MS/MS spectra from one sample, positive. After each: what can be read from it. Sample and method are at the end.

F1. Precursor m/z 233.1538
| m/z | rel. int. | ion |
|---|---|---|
| 121.0653 | 100 | C8H9O+ |
| 83.0858 | 25 | C6H11+ |
| 170.9580 | 24 |  |
| 215.1436 | 23 | C15H19O+ (H2O lost) |
| 233.1541 | 22 | C15H21O2+ precursor |
| 102.0552 | 19 |  |
| 152.9476 | 13 |  |
| 135.0812 | 9 | C9H11O+ (C6H10O lost) |
| 93.0701 | 9 | C7H9+ |
| 160.0608 | 9 |  |
| 122.0686 | 9 |  |
| 168.9466 | 8 |  |
| 170.9834 | 8 |  |
| 95.0858 | 7 | C7H11+ |
| 216.1469 | 6 |  |
| 132.0660 | 6 |  |
| 217.0824 | 6 |  |
| 211.9417 | 5 |  |
ID: Best ion formula, uncertain: C15H21O2+. The call may need more than this one scan. Estimated probability 0.80. Eluted at 263 s.

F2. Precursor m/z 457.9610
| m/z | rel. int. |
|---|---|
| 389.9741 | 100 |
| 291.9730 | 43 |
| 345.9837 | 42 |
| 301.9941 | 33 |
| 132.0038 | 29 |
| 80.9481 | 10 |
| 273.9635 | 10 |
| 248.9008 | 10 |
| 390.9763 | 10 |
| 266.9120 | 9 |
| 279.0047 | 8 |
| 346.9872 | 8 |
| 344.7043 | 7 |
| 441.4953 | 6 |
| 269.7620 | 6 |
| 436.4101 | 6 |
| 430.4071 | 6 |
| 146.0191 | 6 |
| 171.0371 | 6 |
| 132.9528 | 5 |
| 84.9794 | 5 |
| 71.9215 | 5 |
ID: Likely inorganic or metal-containing ion. Estimated probability 0.80. Eluted at 240 s.

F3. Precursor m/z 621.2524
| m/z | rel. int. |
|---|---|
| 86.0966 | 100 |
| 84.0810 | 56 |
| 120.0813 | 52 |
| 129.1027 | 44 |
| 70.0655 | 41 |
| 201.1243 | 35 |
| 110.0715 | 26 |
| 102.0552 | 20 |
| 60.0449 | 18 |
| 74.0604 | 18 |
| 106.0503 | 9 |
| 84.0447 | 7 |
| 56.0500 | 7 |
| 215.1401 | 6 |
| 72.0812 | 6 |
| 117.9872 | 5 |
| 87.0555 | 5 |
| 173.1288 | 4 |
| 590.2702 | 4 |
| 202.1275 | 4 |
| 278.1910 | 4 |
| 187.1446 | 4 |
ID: Small ions: 129.1027 C6H13N2O+, 120.0813 C8H10N+, 110.0715 C5H8N3+, 106.0503 C3H8NO3+, 102.0552 C4H8NO2+, 86.0966 C5H12N+, 84.0810 C5H10N+, 84.0447 C4H6NO+, 74.0604 C3H8NO+, 72.0812 C4H10N+, 70.0655 C4H8N+, 60.0449 C2H6NO+, 56.0500 C3H6N+. Commonly read as 120.0813 (phenylalanine immonium), 110.0715 (histidine immonium), 86.0966 (leucine or isoleucine immonium), though other structures fit. No formula scored well. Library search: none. Eluted at 226 s.

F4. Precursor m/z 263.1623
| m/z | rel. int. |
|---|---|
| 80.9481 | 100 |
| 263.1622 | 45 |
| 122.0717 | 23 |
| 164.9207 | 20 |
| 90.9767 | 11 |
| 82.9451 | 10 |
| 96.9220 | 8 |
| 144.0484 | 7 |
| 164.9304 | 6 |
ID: The ion is C14H24NaO3+. This ion alone may not settle the call. Some main peaks are unassigned, so the spectrum may be mixed. Eluted at 266 s.

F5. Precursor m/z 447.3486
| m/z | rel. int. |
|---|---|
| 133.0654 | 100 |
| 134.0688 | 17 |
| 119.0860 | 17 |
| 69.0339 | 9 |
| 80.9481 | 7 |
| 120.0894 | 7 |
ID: Small ions: 119.0860 C9H11+, 69.0339 C4H5O+. Ranked ion formulas (unconfirmed): C28H47O4+ (score 0.38, explains 47%). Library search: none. Eluted at 265 s.

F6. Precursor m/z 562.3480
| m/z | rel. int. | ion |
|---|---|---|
| 104.1072 | 100 | C5H14NO+ |
| 503.2751 | 25 | C23H45NaO8P+ (C3H9N lost) |
| 146.9824 | 17 | C2H5NaO4P+ |
| 86.0966 | 16 | C5H12N+ |
| 105.1106 | 9 |  |
| 504.2783 | 8 |  |
| 562.3499 | 7 | C26H54NNaO8P+ precursor |
| 379.2817 | 5 | C21H40NaO4+ |
| 80.9481 | 4 |  |
ID: A weak lead: LPC 18:0;O, C26H54NO8P, [M+Na]+. Estimated probability 0.88. Eluted at 272 s.

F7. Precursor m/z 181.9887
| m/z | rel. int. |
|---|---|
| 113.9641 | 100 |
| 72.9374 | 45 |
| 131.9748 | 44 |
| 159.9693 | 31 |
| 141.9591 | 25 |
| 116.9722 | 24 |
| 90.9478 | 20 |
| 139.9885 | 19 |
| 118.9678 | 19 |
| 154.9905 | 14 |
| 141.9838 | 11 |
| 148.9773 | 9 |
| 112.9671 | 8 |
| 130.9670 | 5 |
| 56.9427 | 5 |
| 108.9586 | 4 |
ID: Likely inorganic or metal-containing ion. Estimated probability 0.80. Eluted at 296 s.

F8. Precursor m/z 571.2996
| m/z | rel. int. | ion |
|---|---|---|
| 104.1072 | 100 | C5H14NO+ |
| 184.0740 | 83 | C5H15NO4P+ |
| 86.0966 | 31 | C5H12N+ |
| 185.0774 | 24 |  |
| 105.1106 | 23 |  |
| 186.0783 | 16 |  |
| 125.0003 | 9 | C2H6O4P+ |
| 60.0813 | 9 | C3H10N+ |
| 87.0999 | 7 |  |
ID: Best ion formula, uncertain: C24H48N2O11P+. Estimated probability 0.63. Eluted at 301 s.

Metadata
Organism or sample type: Mus musculus
Acquired on: Q Exactive
Preparation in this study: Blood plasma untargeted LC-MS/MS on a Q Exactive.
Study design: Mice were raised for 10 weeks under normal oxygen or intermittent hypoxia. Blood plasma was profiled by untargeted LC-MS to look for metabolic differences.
Time: 10 weeks
Material: blood plasma
Data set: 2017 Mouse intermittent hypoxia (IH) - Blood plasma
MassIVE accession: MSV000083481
